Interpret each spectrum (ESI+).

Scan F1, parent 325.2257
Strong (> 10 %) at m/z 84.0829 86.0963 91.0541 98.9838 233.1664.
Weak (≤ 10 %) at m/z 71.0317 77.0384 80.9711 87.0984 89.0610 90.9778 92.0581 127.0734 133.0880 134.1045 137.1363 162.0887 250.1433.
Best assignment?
Ion formula C21H29N2O+; adduct and structure open. A better scan would help confirm this. Confidence 0.95. It comes off at 1223 s.
Fragment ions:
- 77.0384 C6H5+
- 86.0963 C5H12N+
- 91.0541 C7H7+

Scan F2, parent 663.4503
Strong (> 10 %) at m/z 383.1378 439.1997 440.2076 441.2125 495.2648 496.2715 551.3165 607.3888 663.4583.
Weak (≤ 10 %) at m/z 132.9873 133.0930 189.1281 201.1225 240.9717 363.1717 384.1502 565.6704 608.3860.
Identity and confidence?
Tentatively Tris(2,4-di-tert-butylphenyl)phosphate, CC(C)(C)c1ccc(OP(=O)(Oc2ccc(C(C)(C)C)cc2C(C)(C)C)Oc2ccc(C(C)(C)C)cc2C(C)(C)C)c(C(C)(C)C)c1 or a related isomer (C42H63O4P, [M+H]+). Confidence 0.67. It comes off at 1243 s.
Chance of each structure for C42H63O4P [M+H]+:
- Tris(2,4-di-tert-butylphenyl)phosphate, CC(C)(C)c1ccc(OP(=O)(Oc2ccc(C(C)(C)C)cc2C(C)(C)C)Oc2ccc(C(C)(C)C)cc2C(C)(C)C)c(C(C)(C)C)c1: 0.40
- other: 0.60
Fragment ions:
- 383.1378 C22H24O4P+
- 439.1997 C26H32O4P+
- 440.2076 C26H33O4P+•
- 495.2648 C30H40O4P+ (loss of C12H24)
- 496.2715 C30H41O4P+•
- 607.3888 C38H56O4P+ (loss of C4H8)
- 663.4583 precursor

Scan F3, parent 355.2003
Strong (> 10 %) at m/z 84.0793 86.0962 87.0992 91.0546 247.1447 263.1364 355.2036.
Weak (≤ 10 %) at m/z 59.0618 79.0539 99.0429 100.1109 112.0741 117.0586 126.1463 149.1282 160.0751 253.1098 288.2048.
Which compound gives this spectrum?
Ranked ion formulas (unconfirmed): C21H27N2O3+ (score 0.70, explains 55%). The first would be C21H26N2O3 as [M+H]+. If C21H27N2O3+: fragment formulas: 247.1447 C14H19N2O2+, 160.0751 C10H10NO+, 149.1282 C6H17N2O2+, 100.1109 C6H14N+, 99.0429 C5H7O2+, 91.0546 C7H7+, 86.0962 C5H12N+, 79.0539 C6H7+. It comes off at 1231 s.

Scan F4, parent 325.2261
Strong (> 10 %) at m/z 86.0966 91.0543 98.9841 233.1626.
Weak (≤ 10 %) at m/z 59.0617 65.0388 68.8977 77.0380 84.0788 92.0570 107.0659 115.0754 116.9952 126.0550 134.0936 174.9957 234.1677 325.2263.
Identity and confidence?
Ion formula C21H29N2O+; adduct and structure open. A better scan would help confirm this. Confidence 0.95. It comes off at 1222 s.
Fragment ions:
- 65.0388 C5H5+
- 77.0380 C6H5+
- 86.0966 C5H12N+
- 91.0543 C7H7+
- 325.2263 precursor

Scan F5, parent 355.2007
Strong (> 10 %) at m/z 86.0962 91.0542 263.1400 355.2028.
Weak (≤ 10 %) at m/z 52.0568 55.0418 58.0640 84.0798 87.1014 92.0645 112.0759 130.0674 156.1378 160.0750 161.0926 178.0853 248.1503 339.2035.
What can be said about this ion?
Fragments with one fitting formula: 112.0759 C6H10NO+, 91.0542 C7H7+, 86.0962 C5H12N+, 84.0798 C5H10N+. Often a marker: 91.0542 (benzyl or tropylium), 86.0962 (leucine or isoleucine immonium); isomers are possible. It comes off at 1218 s.

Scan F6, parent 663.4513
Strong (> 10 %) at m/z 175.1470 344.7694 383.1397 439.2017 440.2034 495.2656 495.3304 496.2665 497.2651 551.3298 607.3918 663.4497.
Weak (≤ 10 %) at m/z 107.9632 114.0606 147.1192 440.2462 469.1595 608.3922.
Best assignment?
Likely Tris(2,4-di-tert-butylphenyl)phosphate, CC(C)(C)c1ccc(OP(=O)(Oc2ccc(C(C)(C)C)cc2C(C)(C)C)Oc2ccc(C(C)(C)C)cc2C(C)(C)C)c(C(C)(C)C)c1 (C42H63O4P, [M+H]+). Confidence 0.79. It comes off at 1242 s.
Chance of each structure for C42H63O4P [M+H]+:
- Tris(2,4-di-tert-butylphenyl)phosphate, CC(C)(C)c1ccc(OP(=O)(Oc2ccc(C(C)(C)C)cc2C(C)(C)C)Oc2ccc(C(C)(C)C)cc2C(C)(C)C)c(C(C)(C)C)c1: 0.79
- other: 0.21
Fragment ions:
- 175.1470 C13H19+
- 383.1397 C22H24O4P+
- 439.2017 C26H32O4P+
- 495.2656 C30H40O4P+ (loss of C12H24)
- 551.3298 C34H48O4P+ (loss of C8H16)
- 607.3918 C38H56O4P+ (loss of C4H8)
- 663.4497 precursor

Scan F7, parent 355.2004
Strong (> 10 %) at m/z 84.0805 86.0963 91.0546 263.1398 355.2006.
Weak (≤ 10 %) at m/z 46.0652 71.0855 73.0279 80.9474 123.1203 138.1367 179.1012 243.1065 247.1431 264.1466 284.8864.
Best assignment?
Ranked ion formulas (unconfirmed): C21H27N2O3+ (score 0.72, explains 60%). The first would be C21H26N2O3 as [M+H]+. If C21H27N2O3+: main product ions: 247.1431 C14H19N2O2+, 91.0546 C7H7+, 86.0963 C5H12N+, 84.0805 C5H10N+, 73.0279 C3H5O2+, 71.0855 C5H11+. It comes off at 1219 s.

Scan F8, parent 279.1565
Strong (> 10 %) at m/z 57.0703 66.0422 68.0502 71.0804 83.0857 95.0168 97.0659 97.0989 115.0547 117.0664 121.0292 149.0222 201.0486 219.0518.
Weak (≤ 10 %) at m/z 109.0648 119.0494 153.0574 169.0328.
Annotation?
Ion C16H23O4+, likely [M+H]+ of C16H22O4; structure open. A better scan would help confirm this. Confidence 0.82. It comes off at 1241 s.
Chance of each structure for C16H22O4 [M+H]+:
- Octyl hydrogen phthalate, CCCCCCCCOC(=O)c1ccccc1C(=O)O: 0.14
- Dibutyl phthalate, CCCCOC(=O)c1ccccc1C(=O)OCCCC: 0.04
- Diisobutyl phthalate, CC(C)COC(=O)c1ccccc1C(=O)OCC(C)C: 0.04
- other: 0.78
Fragment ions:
- 57.0703 C4H9+
- 83.0857 C6H11+ (loss of C10H12O4)
- 109.0648 C7H9O+ (loss of C9H14O3)
- 115.0547 C9H7+ (loss of C7H16O4)
- 119.0494 C8H7O+ (loss of C8H16O3)
- 149.0222 C8H5O3+ (loss of C8H18O)

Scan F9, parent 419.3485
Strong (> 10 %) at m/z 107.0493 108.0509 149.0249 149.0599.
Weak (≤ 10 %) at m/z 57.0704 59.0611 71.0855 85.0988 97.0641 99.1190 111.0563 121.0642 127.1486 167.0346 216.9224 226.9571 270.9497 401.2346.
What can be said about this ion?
Ion C27H47O3+, likely [M+H]+ of C27H46O3; structure open. A better scan would help confirm this. Confidence 0.92. It comes off at 1243 s.
Chance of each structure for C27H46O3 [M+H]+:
- octadecyl 3-(4-hydroxyphenyl)propanoate, CCCCCCCCCCCCCCCCCCOC(=O)CCc1ccc(O)cc1: 0.30
- 3-(4-octadecoxyphenyl)propanoic acid, CCCCCCCCCCCCCCCCCCOc1ccc(CCC(=O)O)cc1: 0.03
- other: 0.67
Fragment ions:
- 57.0704 C4H9+
- 71.0855 C5H11+
- 97.0641 C6H9O+
- 107.0493 C7H7O+
- 121.0642 C8H9O+
- 149.0599 C9H9O2+

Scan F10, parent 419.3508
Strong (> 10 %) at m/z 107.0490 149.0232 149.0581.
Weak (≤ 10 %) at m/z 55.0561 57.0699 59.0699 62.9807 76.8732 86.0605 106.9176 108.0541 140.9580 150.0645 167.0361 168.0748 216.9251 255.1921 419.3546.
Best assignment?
Ion C27H47O3+, likely [M+H]+ of C27H46O3; structure open. Confidence 0.80. It comes off at 1231 s.
Chance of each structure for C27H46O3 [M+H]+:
- 21-(4-hydroxyphenyl)henicosanoic acid, O=C(O)CCCCCCCCCCCCCCCCCCCCc1ccc(O)cc1: 0.15
- octadecyl 3-(4-hydroxyphenyl)propanoate, CCCCCCCCCCCCCCCCCCOC(=O)CCc1ccc(O)cc1: 0.05
- other: 0.80
Fragment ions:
- 57.0699 C4H9+
- 107.0490 C7H7O+
- 419.3546 precursor

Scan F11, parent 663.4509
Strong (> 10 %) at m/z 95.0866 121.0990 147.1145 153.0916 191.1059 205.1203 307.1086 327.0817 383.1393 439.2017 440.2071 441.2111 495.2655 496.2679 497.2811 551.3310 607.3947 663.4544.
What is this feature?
Ion C42H64O4P+, likely [M+H]+ of C42H63O4P; structure open. It comes off at 1229 s.

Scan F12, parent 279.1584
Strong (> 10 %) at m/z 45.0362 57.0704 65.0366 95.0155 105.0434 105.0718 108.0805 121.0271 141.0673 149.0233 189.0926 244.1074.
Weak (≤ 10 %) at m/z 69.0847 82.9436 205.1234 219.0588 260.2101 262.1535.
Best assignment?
Tentatively Diisobutyl phthalate, CC(C)COC(=O)c1ccccc1C(=O)OCC(C)C or a related isomer (C16H22O4, [M+H]+). Class: Benzene and substituted derivatives. Confidence 0.60. It comes off at 1234 s.
Chance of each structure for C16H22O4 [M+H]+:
- Dibutyl phthalate, CCCCOC(=O)c1ccccc1C(=O)OCCCC: 0.30
- Butyl isobutyl phthalate, CCCCOC(=O)c1ccccc1C(=O)OCC(C)C: 0.06
- Diisobutyl phthalate, CC(C)COC(=O)c1ccccc1C(=O)OCC(C)C: 0.05
- Octyl hydrogen phthalate, CCCCCCCCOC(=O)c1ccccc1C(=O)O: 0.04
- 2-(2-methylheptoxycarbonyl)benzoic acid, CCCCCC(C)COC(=O)c1ccccc1C(=O)O: 0.04
- other: 0.51
Fragment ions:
- 57.0704 C4H9+
- 121.0271 C7H5O2+ (loss of C9H18O2)
- 149.0233 C8H5O3+ (loss of C8H18O)

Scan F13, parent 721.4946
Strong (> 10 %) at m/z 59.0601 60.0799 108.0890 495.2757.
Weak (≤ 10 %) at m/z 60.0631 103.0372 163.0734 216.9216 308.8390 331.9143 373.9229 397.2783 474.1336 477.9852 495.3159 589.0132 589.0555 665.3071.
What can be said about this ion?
Fragments with one fitting formula: 60.0799 C3H10N+, 59.0601 C2H7N2+. It comes off at 1227 s.

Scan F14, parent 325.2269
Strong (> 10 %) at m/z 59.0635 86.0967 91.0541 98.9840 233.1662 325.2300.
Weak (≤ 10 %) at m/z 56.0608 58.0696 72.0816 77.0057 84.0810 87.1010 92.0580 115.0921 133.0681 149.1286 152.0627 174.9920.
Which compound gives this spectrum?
Ion formula C21H29N2O+; adduct and structure open. A better scan would help confirm this. Confidence 0.91. It comes off at 1236 s.
Fragment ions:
- 84.0810 C5H10N+
- 86.0967 C5H12N+
- 91.0541 C7H7+
- 325.2300 precursor

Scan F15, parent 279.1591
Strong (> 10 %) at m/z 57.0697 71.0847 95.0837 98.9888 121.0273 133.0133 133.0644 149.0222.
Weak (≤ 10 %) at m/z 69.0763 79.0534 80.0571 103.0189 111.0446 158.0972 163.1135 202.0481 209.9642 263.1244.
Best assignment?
Ion C16H23O4+, likely [M+H]+ of C16H22O4; structure open. Confidence 0.88. It comes off at 1242 s.
Chance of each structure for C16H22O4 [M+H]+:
- Octyl hydrogen phthalate, CCCCCCCCOC(=O)c1ccccc1C(=O)O: 0.18
- Dibutyl phthalate, CCCCOC(=O)c1ccccc1C(=O)OCCCC: 0.05
- Diisobutyl phthalate, CC(C)COC(=O)c1ccccc1C(=O)OCC(C)C: 0.05
- other: 0.72
Fragment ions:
- 57.0697 C4H9+
- 71.0847 C5H11+
- 79.0534 C6H7+
- 111.0446 C6H7O2+ (loss of C10H16O2)
- 121.0273 C7H5O2+ (loss of C9H18O2)
- 133.0644 C9H9O+ (loss of C7H14O3)
- 149.0222 C8H5O3+ (loss of C8H18O)

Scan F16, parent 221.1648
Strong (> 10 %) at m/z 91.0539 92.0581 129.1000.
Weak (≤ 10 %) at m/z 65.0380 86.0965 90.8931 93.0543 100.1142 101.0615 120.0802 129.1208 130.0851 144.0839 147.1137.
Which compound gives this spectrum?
Ion C13H21N2O+, likely [M+H]+ of C13H20N2O; structure open. A better scan would help confirm this. Confidence 0.72. It comes off at 1232 s.
Fragment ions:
- 65.0380 C5H5+ (loss of C8H16N2O)
- 86.0965 C5H12N+ (loss of C8H9NO)
- 91.0539 C7H7+ (loss of C6H14N2O)
- 120.0802 C8H10N+ (loss of C5H11NO)

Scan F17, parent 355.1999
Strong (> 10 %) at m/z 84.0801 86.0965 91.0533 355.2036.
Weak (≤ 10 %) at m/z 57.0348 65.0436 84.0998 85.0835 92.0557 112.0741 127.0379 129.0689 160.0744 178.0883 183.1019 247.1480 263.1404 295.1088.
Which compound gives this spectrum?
Ranked ion formulas (unconfirmed): C21H27N2O3+ (score 0.75, explains 62%). The first would be C21H26N2O3 as [M+H]+. If C21H27N2O3+: fragments: 247.1480 C19H19+, 183.1019 C10H15O3+, 160.0744 C10H10NO+, 129.0689 C10H9+, 127.0379 C6H7O3+, 91.0533 C7H7+, 86.0965 C5H12N+, 84.0801 C5H10N+. It comes off at 1219 s.

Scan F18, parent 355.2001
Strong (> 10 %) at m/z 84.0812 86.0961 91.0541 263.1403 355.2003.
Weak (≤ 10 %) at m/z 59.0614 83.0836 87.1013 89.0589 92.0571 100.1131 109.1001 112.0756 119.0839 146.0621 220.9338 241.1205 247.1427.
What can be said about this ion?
Ranked ion formulas (unconfirmed): C21H27N2O3+ (score 0.80, explains 59%). The first would be C21H26N2O3 as [M+H]+. If C21H27N2O3+: fragments: 247.1427 C14H19N2O2+, 241.1205 C16H17O2+, 112.0756 C6H10NO+, 109.1001 C8H13+, 91.0541 C7H7+, 86.0961 C5H12N+, 84.0812 C5H10N+. It comes off at 1232 s.

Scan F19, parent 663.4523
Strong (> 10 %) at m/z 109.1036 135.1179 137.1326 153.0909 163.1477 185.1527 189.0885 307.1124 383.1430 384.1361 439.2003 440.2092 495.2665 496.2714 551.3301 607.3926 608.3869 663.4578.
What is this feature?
Neutral losses: C4H8 to 607.3926. Fragments with one fitting formula: 163.1477 C12H19+, 137.1326 C10H17+. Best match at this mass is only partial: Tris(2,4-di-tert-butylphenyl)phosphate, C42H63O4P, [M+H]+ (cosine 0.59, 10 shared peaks). It comes off at 1230 s.

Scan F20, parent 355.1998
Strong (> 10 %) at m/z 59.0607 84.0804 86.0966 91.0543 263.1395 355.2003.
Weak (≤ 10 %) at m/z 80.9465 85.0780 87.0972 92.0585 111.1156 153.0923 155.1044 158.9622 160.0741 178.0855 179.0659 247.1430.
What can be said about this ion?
Fragments with one fitting formula: 91.0543 C7H7+, 86.0966 C5H12N+, 84.0804 C5H10N+, 59.0607 C2H7N2+. Often a marker: 91.0543 (benzyl or tropylium), 86.0966 (leucine or isoleucine immonium), 84.0804 (lysine or pipecolate immonium); isomers are possible. It comes off at 1232 s.

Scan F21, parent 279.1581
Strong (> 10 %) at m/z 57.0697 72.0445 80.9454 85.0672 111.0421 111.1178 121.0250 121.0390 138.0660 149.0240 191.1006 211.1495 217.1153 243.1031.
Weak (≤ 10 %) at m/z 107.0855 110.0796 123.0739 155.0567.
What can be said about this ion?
Ion C16H23O4+, likely [M+H]+ of C16H22O4; structure open. It comes off at 1226 s.

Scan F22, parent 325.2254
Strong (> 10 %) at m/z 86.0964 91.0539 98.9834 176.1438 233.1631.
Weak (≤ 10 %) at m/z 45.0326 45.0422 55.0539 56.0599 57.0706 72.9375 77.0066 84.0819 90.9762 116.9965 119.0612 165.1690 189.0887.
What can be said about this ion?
Likely Denatonium, CC[N+](CC)(CC(=O)Nc1c(C)cccc1C)Cc1ccccc1 (C21H29N2O, [M]+). Confidence 0.85. It comes off at 1222 s.
Chance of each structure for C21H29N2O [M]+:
- Denatonium, CC[N+](CC)(CC(=O)Nc1c(C)cccc1C)Cc1ccccc1: 0.85
- other: 0.15
Fragment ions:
- 45.0326 C2H5O+
- 55.0539 C4H7+
- 57.0706 C4H9+
- 86.0964 C5H12N+
- 91.0539 C7H7+ benzyl/tropylium
- 176.1438 C12H18N+ (loss of C9H11NO)
- 233.1631 C14H21N2O+ (loss of C7H8)

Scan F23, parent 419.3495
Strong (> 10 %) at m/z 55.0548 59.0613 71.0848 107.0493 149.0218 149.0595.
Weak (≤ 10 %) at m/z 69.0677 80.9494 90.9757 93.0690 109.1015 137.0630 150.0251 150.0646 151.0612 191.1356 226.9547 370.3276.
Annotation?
Ion C27H47O3+, likely [M+H]+ of C27H46O3; structure open. Class: Fatty Acyls. A better scan would help confirm this. Confidence 0.93. It comes off at 1245 s.
Chance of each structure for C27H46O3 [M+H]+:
- octadecyl 3-(4-hydroxyphenyl)propanoate, CCCCCCCCCCCCCCCCCCOC(=O)CCc1ccc(O)cc1: 0.29
- other: 0.71
Fragment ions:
- 55.0548 C4H7+
- 71.0848 C5H11+
- 93.0690 C7H9+
- 107.0493 C7H7O+
- 109.1015 C8H13+
- 149.0595 C9H9O2+

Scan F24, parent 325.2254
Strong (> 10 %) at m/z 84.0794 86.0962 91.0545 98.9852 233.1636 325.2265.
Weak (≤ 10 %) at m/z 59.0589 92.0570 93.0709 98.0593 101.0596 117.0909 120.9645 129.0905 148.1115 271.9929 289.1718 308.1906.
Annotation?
Likely Denatonium, CC[N+](CC)(CC(=O)Nc1c(C)cccc1C)Cc1ccccc1 (C21H29N2O, [M]+). Confidence 0.88. It comes off at 1235 s.
Chance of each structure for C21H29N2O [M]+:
- Denatonium, CC[N+](CC)(CC(=O)Nc1c(C)cccc1C)Cc1ccccc1: 0.88
- other: 0.12
Fragment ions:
- 86.0962 C5H12N+
- 91.0545 C7H7+ benzyl/tropylium
- 98.0593 C5H8NO+
- 233.1636 C14H21N2O+ (loss of C7H8)
- 325.2265 precursor

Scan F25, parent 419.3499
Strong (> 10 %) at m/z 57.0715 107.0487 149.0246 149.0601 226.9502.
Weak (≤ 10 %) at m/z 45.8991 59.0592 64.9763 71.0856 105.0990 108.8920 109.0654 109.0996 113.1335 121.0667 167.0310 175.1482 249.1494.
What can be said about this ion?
Ion C27H47O3+, likely [M+H]+ of C27H46O3; structure open. A better scan would help confirm this. Confidence 0.93. It comes off at 1218 s.
Chance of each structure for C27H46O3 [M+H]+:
- octadecyl 3-(4-hydroxyphenyl)propanoate, CCCCCCCCCCCCCCCCCCOC(=O)CCc1ccc(O)cc1: 0.29
- other: 0.71
Fragment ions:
- 71.0856 C5H11+
- 107.0487 C7H7O+
- 109.0654 C7H9O+
- 149.0601 C9H9O2+
- 175.1482 C13H19+

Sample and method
Organism: Nepenthes x ventrata
Instrument: Bruker Daltonics maXis series
Study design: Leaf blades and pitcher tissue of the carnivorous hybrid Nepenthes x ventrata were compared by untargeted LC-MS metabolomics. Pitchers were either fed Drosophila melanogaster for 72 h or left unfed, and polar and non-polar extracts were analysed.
Sample: treatment: fed Drosophila melanogaster; time: 72 h; material: pitcher tissue; extract: non-polar (MTBE); method: diluted 1:10 injection, positive mode
Study: MetaboLights MTBLS1783 - GNPS Metabolomics Analysis Reveals Tissue-Specific Metabolite Compositions in Leaf Blade and Traps of Carnivorous Nepenthes Plants.
MassIVE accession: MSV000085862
